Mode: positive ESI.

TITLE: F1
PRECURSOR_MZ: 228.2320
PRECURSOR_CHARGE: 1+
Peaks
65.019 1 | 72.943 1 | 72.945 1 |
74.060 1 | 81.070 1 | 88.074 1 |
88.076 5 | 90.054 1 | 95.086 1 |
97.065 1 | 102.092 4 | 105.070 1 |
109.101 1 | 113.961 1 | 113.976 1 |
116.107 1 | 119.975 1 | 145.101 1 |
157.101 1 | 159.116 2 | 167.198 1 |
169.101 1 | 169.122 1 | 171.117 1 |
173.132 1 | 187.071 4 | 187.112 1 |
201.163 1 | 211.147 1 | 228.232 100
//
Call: Low-mass fragments fit 116.107 C6H14NO+, 102.092 C5H12NO+, 88.076 C4H10NO+. Formula: undetermined. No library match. RT = 53.2 min

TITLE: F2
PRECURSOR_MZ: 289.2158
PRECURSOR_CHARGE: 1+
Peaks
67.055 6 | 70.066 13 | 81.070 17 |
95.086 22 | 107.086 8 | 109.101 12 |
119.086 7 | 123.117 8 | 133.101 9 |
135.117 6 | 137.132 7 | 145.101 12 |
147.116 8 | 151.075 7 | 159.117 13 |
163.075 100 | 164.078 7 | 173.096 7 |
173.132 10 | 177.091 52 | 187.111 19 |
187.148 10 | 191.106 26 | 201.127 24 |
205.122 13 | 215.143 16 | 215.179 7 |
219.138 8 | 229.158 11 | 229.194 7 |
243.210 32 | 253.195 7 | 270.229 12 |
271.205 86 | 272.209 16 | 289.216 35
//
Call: Low-mass fragments fit 173.132 C13H17+, 159.117 C12H15+, 147.116 C11H15+, 145.101 C11H13+, 137.132 C10H17+, 135.117 C10H15+, 133.101 C10H13+, 123.117 C9H15+, 119.086 C9H11+, 109.101 C8H13+, 107.086 C8H11+, 95.086 C7H11+. Formula: undetermined. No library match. RT = 53.2 min

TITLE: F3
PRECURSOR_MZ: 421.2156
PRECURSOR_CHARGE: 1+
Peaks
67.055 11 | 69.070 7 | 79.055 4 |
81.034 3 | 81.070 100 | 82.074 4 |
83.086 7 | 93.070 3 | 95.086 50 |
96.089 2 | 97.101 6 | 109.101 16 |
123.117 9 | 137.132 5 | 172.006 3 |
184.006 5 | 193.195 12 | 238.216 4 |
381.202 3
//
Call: Low-mass fragments fit 137.132 C10H17+, 123.117 C9H15+, 109.101 C8H13+, 97.101 C7H13+, 95.086 C7H11+. Formula: undetermined. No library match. RT = 53.3 min

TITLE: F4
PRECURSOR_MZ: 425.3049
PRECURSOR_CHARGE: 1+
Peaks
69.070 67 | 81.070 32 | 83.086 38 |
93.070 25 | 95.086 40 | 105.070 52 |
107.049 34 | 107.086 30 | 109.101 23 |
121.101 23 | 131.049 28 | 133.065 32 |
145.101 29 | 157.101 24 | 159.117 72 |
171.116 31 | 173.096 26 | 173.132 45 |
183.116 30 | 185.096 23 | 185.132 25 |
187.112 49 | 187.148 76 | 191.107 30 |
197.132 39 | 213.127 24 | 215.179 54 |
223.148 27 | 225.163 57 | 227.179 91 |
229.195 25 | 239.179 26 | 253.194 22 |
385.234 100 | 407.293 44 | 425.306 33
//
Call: Low-mass fragments fit 173.132 C13H17+, 171.116 C13H15+, 159.117 C12H15+, 157.101 C12H13+, 145.101 C11H13+, 121.101 C9H13+, 109.101 C8H13+, 107.086 C8H11+, 107.049 C7H7O+, 105.070 C8H9+, 95.086 C7H11+. Formula: undetermined. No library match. RT = 53.2 min

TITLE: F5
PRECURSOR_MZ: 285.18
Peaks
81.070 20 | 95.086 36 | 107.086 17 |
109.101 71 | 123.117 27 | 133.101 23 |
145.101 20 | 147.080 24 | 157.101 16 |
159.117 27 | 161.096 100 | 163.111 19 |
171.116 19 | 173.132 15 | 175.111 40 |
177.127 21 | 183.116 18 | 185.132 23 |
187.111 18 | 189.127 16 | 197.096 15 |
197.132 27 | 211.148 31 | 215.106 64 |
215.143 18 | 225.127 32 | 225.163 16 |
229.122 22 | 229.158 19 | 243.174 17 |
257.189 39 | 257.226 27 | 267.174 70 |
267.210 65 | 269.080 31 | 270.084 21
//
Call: Low-mass fragments fit 163.111 C11H15O+, 133.101 C10H13+, 123.117 C9H15+, 109.101 C8H13+, 107.086 C8H11+, 95.086 C7H11+. Formula: undetermined. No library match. RT = 53.2 min

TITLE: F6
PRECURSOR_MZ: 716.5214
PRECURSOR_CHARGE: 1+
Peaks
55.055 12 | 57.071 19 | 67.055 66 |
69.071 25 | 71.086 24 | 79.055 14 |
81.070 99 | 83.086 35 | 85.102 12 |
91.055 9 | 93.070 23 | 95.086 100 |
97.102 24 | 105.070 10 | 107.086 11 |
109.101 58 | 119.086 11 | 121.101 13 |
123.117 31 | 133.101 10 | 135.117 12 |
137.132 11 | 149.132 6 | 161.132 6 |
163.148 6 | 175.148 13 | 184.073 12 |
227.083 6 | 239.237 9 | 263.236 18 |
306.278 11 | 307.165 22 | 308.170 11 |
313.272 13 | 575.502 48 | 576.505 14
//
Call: Low-mass fragments fit 163.148 C12H19+, 161.132 C12H17+, 149.132 C11H17+, 137.132 C10H17+, 135.117 C10H15+, 133.101 C10H13+, 123.117 C9H15+, 121.101 C9H13+, 119.086 C9H11+, 109.101 C8H13+, 107.086 C8H11+, 105.070 C8H9+, 95.086 C7H11+, 93.070 C7H9+, 91.055 C7H7+. Formula: undetermined. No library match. RT = 53.4 min

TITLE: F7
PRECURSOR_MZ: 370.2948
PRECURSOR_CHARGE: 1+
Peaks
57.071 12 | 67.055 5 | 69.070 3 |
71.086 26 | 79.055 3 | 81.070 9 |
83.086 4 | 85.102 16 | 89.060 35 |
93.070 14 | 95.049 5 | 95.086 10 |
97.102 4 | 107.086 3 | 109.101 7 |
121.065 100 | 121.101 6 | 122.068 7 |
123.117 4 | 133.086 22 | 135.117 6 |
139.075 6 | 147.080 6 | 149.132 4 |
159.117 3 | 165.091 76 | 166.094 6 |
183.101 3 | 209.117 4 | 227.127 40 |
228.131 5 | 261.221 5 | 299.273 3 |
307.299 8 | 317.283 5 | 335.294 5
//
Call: Low-mass fragments fit 165.091 C10H13O2+, 139.075 C8H11O2+, 135.117 C10H15+, 133.086 C6H13O3+, 121.101 C9H13+, 121.065 C8H9O+, 109.101 C8H13+, 95.086 C7H11+, 95.049 C6H7O+, 93.070 C7H9+. Formula: undetermined. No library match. RT = 53.4 min

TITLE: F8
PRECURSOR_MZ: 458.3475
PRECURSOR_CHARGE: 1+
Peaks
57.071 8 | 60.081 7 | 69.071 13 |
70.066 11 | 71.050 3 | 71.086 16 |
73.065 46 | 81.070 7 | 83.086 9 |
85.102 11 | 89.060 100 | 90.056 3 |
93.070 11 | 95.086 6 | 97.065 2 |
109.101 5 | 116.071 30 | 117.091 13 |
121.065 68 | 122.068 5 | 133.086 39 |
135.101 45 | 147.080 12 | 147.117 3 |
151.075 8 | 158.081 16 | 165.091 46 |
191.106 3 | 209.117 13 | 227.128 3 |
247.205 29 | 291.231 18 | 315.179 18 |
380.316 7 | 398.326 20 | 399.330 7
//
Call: Low-mass fragments fit 165.091 C10H13O2+, 158.081 C7H12NO3+, 151.075 C9H11O2+, 135.101 C6H15O3+, 133.086 C6H13O3+, 121.065 C8H9O+, 117.091 C6H13O2+, 116.071 C5H10NO2+, 93.070 C7H9+. Formula: undetermined. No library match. RT = 53.2 min

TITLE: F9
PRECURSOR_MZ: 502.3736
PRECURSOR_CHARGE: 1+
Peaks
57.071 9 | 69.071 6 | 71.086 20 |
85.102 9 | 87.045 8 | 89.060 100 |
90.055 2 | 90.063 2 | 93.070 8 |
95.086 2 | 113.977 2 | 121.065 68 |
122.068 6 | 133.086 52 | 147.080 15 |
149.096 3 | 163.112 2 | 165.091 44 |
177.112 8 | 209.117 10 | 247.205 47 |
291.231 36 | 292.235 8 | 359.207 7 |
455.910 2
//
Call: Low-mass fragments fit 165.091 C10H13O2+, 133.086 C6H13O3+, 121.065 C8H9O+. Formula: undetermined. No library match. RT = 53.2 min

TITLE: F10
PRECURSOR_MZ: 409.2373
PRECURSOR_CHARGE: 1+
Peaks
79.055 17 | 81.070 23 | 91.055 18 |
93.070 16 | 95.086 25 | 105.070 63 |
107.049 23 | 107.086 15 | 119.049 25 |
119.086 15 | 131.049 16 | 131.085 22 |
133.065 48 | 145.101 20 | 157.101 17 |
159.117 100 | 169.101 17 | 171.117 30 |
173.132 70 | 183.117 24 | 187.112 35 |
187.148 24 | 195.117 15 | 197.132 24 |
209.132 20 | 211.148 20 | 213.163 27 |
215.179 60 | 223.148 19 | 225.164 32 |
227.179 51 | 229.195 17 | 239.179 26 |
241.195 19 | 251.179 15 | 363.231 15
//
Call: Low-mass fragments fit 173.132 C13H17+, 171.117 C13H15+, 169.101 C13H13+, 159.117 C12H15+, 157.101 C12H13+, 145.101 C11H13+, 131.085 C10H11+, 119.086 C9H11+, 107.086 C8H11+, 107.049 C7H7O+, 105.070 C8H9+. Formula: undetermined. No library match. RT = 53.3 min

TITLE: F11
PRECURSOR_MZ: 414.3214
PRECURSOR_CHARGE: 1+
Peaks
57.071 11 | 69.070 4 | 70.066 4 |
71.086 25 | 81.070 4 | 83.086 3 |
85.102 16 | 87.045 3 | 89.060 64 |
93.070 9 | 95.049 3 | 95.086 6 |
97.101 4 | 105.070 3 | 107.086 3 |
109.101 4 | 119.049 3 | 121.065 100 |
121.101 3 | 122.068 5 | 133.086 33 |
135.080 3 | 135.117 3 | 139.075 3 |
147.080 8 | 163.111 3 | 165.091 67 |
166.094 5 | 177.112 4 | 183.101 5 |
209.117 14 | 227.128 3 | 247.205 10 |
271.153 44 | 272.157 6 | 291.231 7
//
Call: Low-mass fragments fit 165.091 C10H13O2+, 133.086 C6H13O3+, 121.065 C8H9O+, 95.086 C7H11+, 93.070 C7H9+. Formula: undetermined. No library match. RT = 53.3 min

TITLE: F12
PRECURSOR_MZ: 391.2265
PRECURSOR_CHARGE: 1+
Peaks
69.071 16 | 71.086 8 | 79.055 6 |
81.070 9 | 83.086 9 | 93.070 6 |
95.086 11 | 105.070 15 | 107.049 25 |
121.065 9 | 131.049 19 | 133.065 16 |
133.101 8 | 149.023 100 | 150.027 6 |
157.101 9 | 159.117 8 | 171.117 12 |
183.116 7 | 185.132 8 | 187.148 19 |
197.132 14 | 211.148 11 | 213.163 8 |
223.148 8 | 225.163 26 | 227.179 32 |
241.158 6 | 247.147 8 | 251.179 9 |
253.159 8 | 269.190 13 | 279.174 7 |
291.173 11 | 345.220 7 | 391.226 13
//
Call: Low-mass fragments fit 171.117 C13H15+, 159.117 C12H15+, 157.101 C12H13+, 133.101 C10H13+, 121.065 C8H9O+, 107.049 C7H7O+, 105.070 C8H9+, 95.086 C7H11+. Formula: undetermined. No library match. RT = 53.2 min

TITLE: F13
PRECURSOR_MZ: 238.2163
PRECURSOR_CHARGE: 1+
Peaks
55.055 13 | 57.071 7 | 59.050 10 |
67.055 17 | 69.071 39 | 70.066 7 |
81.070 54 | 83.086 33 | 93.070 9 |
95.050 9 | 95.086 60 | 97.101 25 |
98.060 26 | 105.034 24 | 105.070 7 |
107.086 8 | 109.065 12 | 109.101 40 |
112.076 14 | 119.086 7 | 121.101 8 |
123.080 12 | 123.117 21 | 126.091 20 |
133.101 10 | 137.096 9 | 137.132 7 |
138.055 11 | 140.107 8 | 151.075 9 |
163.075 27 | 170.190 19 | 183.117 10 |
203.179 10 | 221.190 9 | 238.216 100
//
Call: Low-mass fragments fit 170.190 C11H24N+, 140.107 C8H14NO+, 137.132 C10H17+, 137.096 C9H13O+, 126.091 C7H12NO+, 123.117 C9H15+, 123.080 C8H11O+, 121.101 C9H13+, 112.076 C6H10NO+, 109.101 C8H13+, 109.065 C7H9O+, 107.086 C8H11+, 98.060 C5H8NO+, 97.101 C7H13+, 95.086 C7H11+, 95.050 C6H7O+, 93.070 C7H9+. Formula: undetermined. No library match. RT = 53.4 min

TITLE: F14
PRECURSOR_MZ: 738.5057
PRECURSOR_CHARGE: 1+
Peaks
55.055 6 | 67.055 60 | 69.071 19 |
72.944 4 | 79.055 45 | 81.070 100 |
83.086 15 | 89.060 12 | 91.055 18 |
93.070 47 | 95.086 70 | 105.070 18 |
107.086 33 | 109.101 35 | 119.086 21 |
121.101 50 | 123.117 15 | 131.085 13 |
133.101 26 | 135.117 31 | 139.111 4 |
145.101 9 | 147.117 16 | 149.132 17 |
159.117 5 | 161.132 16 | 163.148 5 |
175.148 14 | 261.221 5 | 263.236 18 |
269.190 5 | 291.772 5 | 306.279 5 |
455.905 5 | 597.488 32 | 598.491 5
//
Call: Low-mass fragments fit 161.132 C12H17+, 159.117 C12H15+, 149.132 C11H17+, 147.117 C11H15+, 145.101 C11H13+, 135.117 C10H15+, 133.101 C10H13+, 131.085 C10H11+, 123.117 C9H15+, 121.101 C9H13+, 119.086 C9H11+, 109.101 C8H13+, 107.086 C8H11+, 105.070 C8H9+, 95.086 C7H11+, 93.070 C7H9+, 91.055 C7H7+. Formula: undetermined. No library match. RT = 53.4 min

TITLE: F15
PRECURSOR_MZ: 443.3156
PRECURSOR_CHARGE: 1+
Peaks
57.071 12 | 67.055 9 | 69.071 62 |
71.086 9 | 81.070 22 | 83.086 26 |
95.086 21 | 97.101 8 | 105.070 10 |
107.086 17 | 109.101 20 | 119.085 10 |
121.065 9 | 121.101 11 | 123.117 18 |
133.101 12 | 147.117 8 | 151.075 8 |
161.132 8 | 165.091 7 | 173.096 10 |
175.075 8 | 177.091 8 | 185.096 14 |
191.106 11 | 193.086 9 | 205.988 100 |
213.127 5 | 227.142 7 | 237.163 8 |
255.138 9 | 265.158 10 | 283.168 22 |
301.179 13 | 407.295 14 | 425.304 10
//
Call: Low-mass fragments fit 161.132 C12H17+, 147.117 C11H15+, 133.101 C10H13+, 123.117 C9H15+, 121.101 C9H13+, 121.065 C8H9O+, 119.085 C9H11+, 109.101 C8H13+, 107.086 C8H11+, 105.070 C8H9+, 97.101 C7H13+, 95.086 C7H11+. Formula: undetermined. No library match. RT = 53.2 min

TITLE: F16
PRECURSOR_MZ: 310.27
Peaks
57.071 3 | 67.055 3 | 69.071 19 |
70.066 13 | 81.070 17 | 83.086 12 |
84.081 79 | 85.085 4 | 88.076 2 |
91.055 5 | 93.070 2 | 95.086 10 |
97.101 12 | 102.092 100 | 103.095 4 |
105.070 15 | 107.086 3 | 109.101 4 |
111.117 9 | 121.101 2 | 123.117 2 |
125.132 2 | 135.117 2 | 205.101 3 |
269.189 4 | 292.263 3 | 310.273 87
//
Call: Low-mass fragments fit 105.070 C8H9+, 102.092 C5H12NO+, 97.101 C7H13+, 95.086 C7H11+. Formula: undetermined. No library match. RT = 53.3 min

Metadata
Organism: Aspergillus wentii
Acquired on: Q Exactive
Study: FAC-MS A terreus
